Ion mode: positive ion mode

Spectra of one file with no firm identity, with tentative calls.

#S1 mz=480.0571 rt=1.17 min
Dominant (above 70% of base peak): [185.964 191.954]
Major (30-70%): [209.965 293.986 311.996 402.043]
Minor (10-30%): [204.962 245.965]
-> Likely inorganic or metal-containing ion.

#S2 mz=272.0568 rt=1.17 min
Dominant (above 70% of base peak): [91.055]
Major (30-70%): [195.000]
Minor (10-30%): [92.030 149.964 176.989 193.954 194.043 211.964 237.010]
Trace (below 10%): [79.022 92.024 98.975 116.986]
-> Low-mass fragments fit 92.024 C4H2N3+, 91.055 C7H7+.

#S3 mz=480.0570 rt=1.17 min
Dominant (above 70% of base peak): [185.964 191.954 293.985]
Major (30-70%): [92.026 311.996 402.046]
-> Likely inorganic or metal-containing ion.

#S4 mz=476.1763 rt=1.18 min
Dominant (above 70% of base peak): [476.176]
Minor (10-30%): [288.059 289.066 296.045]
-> The ion is C20H30NO12+. This scan alone may not settle the call.

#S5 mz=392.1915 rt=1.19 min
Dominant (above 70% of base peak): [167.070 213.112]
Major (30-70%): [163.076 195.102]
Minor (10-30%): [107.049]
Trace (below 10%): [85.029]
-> Tentatively Dihydrosyringin, COc1cc(CCCO)cc(OC)c1OC1OC(CO)C(O)C(O)C1O or a related isomer (C17H26O9, [M+NH4]+). Class: Organooxygen compounds.
Annotated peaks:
  213.112: C11H17O4+ loss of C6H13NO5
  195.102: C11H15O3+ loss of C6H15NO6
  167.070: C9H11O3+
  163.076: C10H11O2+
  107.049: C7H7O+
  85.029: C4H5O2+
Structure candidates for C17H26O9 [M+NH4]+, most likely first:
  Dihydrosyringin, COc1cc(CCCO)cc(OC)c1OC1OC(CO)C(O)C(O)C1O 0.60
  other 0.40

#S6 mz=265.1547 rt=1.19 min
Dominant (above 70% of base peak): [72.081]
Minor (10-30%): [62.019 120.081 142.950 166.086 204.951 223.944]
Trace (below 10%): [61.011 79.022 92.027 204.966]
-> Likely Valylphenylalanine, CC(C)C(N)C(=O)NC(Cc1ccccc1)C(=O)O or a close isomer (C14H20N2O3, [M+H]+).
Annotated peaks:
  166.086: C9H12NO2+ loss of C5H9NO
  120.081: C8H10N+ loss of C6H11NO3
  72.081: C4H10N+ loss of C10H11NO3
Structure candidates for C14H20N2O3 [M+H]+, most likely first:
  Valylphenylalanine, CC(C)C(N)C(=O)NC(Cc1ccccc1)C(=O)O 0.77
  other 0.23

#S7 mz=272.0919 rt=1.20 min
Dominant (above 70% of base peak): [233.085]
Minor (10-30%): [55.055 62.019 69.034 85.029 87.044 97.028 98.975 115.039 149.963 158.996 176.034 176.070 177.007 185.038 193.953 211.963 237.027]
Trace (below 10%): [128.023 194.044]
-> Low-mass fragments fit 97.028 C5H5O2+, 87.044 C4H7O2+, 85.029 C4H5O2+, 69.034 C4H5O+, 55.055 C4H7+.

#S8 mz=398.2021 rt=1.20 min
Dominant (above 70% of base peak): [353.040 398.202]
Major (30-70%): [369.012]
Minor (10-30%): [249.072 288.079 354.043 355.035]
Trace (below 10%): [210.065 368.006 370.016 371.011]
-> The ion is C16H32NO10+. This scan alone may not settle the call. Some main peaks are unassigned, so the spectrum may be mixed.

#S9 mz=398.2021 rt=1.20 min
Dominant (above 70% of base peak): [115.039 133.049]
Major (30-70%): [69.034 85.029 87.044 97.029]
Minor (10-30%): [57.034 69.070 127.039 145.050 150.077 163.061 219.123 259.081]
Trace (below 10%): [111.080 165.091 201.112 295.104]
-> Tentatively 3-Methyl-3-butenyl apiosyl-(1->6)-glucoside, C=C(C)CCOC1OC(COC2OCC(O)(CO)C2O)C(O)C(O)C1O or a related isomer (C16H28O10, [M+NH4]+).
Annotated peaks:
  219.123: C10H19O5+ loss of C6H13NO5
  201.112: C10H17O4+ loss of C6H15NO6
  165.091: C10H13O2+
  163.061: C6H11O5+
  150.077: C5H12NO4+
  145.050: C6H9O4+
  133.049: C5H9O4+
  127.039: C6H7O3+
  115.039: C5H7O3+
  111.080: C7H11O+
  97.029: C5H5O2+
  87.044: C4H7O2+
  85.029: C4H5O2+
  69.070: C5H9+
  69.034: C4H5O+
  57.034: C3H5O+
Structure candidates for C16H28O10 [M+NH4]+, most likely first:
  3-Methyl-3-butenyl apiosyl-(1->6)-glucoside, C=C(C)CCOC1OC(COC2OCC(O)(CO)C2O)C(O)C(O)C1O 0.10
  other 0.90

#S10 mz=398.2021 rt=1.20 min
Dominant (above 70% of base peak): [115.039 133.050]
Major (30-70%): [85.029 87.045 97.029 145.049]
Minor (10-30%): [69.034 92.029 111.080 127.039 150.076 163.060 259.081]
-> Tentatively 3-Methyl-3-butenyl apiosyl-(1->6)-glucoside, C=C(C)CCOC1OC(COC2OCC(O)(CO)C2O)C(O)C(O)C1O or a related isomer (C16H28O10, [M+NH4]+).
Annotated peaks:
  163.060: C6H11O5+
  150.076: C5H12NO4+
  145.049: C6H9O4+
  133.050: C5H9O4+
  127.039: C6H7O3+
  115.039: C5H7O3+
  111.080: C7H11O+
  97.029: C5H5O2+
  87.045: C4H7O2+
  85.029: C4H5O2+
  69.034: C4H5O+
Structure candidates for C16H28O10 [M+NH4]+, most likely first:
  3-Methyl-3-butenyl apiosyl-(1->6)-glucoside, C=C(C)CCOC1OC(COC2OCC(O)(CO)C2O)C(O)C(O)C1O 0.10
  other 0.90

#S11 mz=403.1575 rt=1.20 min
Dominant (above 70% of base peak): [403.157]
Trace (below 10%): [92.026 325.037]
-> The ion is C16H28NaO10+. Another ion of the same compound would help confirm this.

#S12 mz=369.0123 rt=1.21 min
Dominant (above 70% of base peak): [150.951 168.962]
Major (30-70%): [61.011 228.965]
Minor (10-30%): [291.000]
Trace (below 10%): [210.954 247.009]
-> Likely inorganic or metal-containing ion.

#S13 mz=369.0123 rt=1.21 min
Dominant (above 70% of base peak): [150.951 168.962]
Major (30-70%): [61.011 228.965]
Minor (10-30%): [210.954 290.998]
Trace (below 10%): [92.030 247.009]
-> Likely inorganic or metal-containing ion.

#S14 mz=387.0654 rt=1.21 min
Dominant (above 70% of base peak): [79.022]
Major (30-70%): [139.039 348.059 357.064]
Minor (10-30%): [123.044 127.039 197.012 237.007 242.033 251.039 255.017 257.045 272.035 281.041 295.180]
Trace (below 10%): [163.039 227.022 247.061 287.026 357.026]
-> Low-mass fragments fit 139.039 C7H7O3+, 127.039 C6H7O3+, 123.044 C7H7O2+.

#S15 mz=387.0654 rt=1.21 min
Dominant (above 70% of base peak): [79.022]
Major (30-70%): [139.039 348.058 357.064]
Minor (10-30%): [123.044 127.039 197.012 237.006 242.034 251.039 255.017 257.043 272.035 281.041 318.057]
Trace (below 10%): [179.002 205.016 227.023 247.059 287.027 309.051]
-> Low-mass fragments fit 139.039 C7H7O3+, 127.039 C6H7O3+, 123.044 C7H7O2+.

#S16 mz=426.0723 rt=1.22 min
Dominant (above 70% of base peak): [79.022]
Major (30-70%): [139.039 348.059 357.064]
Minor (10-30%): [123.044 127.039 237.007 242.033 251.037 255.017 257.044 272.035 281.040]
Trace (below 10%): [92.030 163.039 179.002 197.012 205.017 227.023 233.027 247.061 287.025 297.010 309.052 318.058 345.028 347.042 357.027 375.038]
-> Low-mass fragments fit 139.039 C7H7O3+, 127.039 C6H7O3+, 123.044 C7H7O2+.
